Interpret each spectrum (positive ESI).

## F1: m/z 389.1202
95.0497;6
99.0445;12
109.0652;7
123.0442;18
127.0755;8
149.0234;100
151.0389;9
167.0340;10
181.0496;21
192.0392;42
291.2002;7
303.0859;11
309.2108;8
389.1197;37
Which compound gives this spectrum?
Tentative composition C18H22NaO8+. Retention time: 149 s.
Fragment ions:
  m/z 389.1197 C18H22NaO8+ (precursor)
  m/z 303.0859 C16H15O6+ (loss of C2H7NaO2)
  m/z 192.0392 C8H9NaO4+•
  m/z 181.0496 C9H9O4+
  m/z 167.0340 C8H7O4+
  m/z 151.0389 C8H7O3+
  m/z 149.0234 C8H5O3+
  m/z 127.0755 C7H11O2+
  m/z 123.0442 C7H7O2+
  m/z 109.0652 C7H9O+
  m/z 99.0445 C5H7O2+
  m/z 95.0497 C6H7O+

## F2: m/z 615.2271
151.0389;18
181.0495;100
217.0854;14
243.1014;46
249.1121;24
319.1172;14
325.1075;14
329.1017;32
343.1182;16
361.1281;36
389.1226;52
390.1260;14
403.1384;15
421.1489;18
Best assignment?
C28H39O15+; most likely C28H38O15 as [M+H]+. No structure assigned. Retention time: 156 s.
Fragment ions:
  m/z 421.1489 C21H25O9+
  m/z 403.1384 C21H23O8+
  m/z 389.1226 C20H21O8+
  m/z 361.1281 C19H21O7+
  m/z 343.1182 C19H19O6+
  m/z 329.1017 C18H17O6+
  m/z 325.1075 C19H17O5+
  m/z 319.1172 C17H19O6+
  m/z 249.1121 C14H17O4+
  m/z 243.1014 C15H15O3+
  m/z 217.0854 C13H13O3+
  m/z 181.0495 C9H9O4+
  m/z 151.0389 C8H7O3+

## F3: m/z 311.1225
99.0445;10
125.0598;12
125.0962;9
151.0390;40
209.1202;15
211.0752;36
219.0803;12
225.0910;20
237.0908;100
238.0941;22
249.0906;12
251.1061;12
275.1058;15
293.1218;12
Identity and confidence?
Small ions: 125.0598 C7H9O2+, 99.0445 C5H7O2+. Formula: undetermined. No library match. Retention time: 167 s.

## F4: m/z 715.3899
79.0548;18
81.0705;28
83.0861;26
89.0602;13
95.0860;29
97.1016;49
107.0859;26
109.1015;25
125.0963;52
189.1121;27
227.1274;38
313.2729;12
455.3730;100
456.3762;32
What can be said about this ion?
Tentative formulas, best first: C36H59O14+ (score 0.70, explains 100%). If right, neutral C36H58O14, [M+H]+. Under C36H59O14+: peaks explained: 455.3730 C27H51O5+, 313.2729 C19H37O3+, 227.1274 C12H19O4+, 189.1121 C9H17O4+, 109.1015 C8H13+, 107.0859 C8H11+, 97.1016 C7H13+, 95.0860 C7H11+, 89.0602 C4H9O2+, 83.0861 C6H11+, 81.0705 C6H9+, 79.0548 C6H7+. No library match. Retention time: 325 s.

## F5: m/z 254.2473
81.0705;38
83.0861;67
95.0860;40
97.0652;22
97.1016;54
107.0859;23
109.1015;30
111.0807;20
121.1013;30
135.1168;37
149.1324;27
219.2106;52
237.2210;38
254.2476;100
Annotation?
C16H32NO+; most likely C16H31NO as [M+H]+. No structure assigned. Class: Fatty Acyls. Retention time: 331 s.
Fragment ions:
  m/z 254.2476 C16H32NO+ (precursor)
  m/z 237.2210 C16H29O+ (loss of NH3)
  m/z 219.2106 C16H27+ (loss of H2O + NH3)
  m/z 135.1168 C10H15+
  m/z 111.0807 C7H11O+
  m/z 109.1015 C8H13+
  m/z 107.0859 C8H11+
  m/z 97.1016 C7H13+
  m/z 97.0652 C6H9O+
  m/z 95.0860 C7H11+
  m/z 83.0861 C6H11+
  m/z 81.0705 C6H9+

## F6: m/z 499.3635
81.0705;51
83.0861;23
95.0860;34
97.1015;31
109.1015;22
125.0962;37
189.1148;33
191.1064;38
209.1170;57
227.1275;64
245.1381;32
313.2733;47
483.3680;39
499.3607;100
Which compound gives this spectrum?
Tentative formulas, best first: C28H51O7+ (score 0.52, explains 87%); C29H47N4O3+ (score 0.08, explains 87%). If right, neutral C28H50O7, [M+H]+. Under C28H51O7+: fragment formulas: 313.2733 C19H37O3+, 245.1381 C12H21O5+, 227.1275 C12H19O4+, 209.1170 C12H17O3+, 191.1064 C12H15O2+, 109.1015 C8H13+, 97.1015 C7H13+, 95.0860 C7H11+, 83.0861 C6H11+, 81.0705 C6H9+. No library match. Retention time: 352 s.

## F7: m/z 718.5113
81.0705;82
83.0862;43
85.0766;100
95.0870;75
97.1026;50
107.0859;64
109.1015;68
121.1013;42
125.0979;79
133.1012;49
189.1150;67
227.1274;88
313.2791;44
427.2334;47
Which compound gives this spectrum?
Small ions: 109.1015 C8H13+, 107.0859 C8H11+, 85.0766 C4H9N2+, 83.0862 C6H11+, 81.0705 C6H9+. Formula: undetermined. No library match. Retention time: 352 s.

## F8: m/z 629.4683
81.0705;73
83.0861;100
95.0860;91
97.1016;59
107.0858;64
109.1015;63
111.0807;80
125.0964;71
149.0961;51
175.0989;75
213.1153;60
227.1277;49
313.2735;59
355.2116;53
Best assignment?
Small ions: 111.0807 C7H11O+, 109.1015 C8H13+, 107.0858 C8H11+, 97.1016 C7H13+, 95.0860 C7H11+, 83.0861 C6H11+, 81.0705 C6H9+. Formula: undetermined. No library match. Retention time: 358 s.

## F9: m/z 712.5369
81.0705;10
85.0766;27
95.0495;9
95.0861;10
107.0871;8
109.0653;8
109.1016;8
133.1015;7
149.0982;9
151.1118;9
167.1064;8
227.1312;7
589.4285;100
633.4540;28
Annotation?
Small ions: 151.1118 C10H15O+, 109.1016 C8H13+, 109.0653 C7H9O+, 95.0861 C7H11+, 95.0495 C6H7O+, 85.0766 C4H9N2+, 81.0705 C6H9+. Formula: undetermined. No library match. Retention time: 364 s.

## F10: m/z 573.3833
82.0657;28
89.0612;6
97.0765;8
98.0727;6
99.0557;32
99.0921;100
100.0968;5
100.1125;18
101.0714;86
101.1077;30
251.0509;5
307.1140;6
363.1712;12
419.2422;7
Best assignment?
Small ions: 101.1077 C5H13N2+, 101.0714 C4H9N2O+, 100.1125 C6H14N+, 99.0921 C5H11N2+, 99.0557 C4H7N2O+, 97.0765 C5H9N2+, 82.0657 C5H8N+. Formula: undetermined. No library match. Retention time: 387 s.

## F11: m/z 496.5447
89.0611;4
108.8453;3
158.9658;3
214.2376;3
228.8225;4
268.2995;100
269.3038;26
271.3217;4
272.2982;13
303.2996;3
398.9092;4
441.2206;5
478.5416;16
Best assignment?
Tentative formulas, best first: C33H70NO+ (score 0.18, explains 25%). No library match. Retention time: 436 s.

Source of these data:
Listed for the study as a whole: Homo sapiens, environmental samples
Mass spectrometer: Orbitrap (Q-Exactive)
Study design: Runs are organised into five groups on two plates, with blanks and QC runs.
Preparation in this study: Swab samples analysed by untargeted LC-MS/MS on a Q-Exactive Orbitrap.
Sample metadata: material: swab
